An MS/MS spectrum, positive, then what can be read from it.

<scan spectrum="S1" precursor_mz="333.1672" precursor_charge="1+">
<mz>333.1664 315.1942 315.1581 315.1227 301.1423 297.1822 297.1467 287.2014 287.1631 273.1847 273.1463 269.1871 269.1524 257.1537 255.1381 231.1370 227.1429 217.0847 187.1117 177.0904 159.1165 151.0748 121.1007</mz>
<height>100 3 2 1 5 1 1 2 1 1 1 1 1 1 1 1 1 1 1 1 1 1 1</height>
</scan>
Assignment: Fragments with one fitting formula: 159.1165 C12H15+, 151.0748 C9H11O2+, 121.1007 C9H13+. RT = 7.7 min

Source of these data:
Source given for the study: environmental samples
Mass spectrometer: LTQ Orbitrap Elite
Run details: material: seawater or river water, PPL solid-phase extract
Data set: IB2020 Ocean-Air transport Non-targted MS/MS pos/neg mode (Full Dataset)
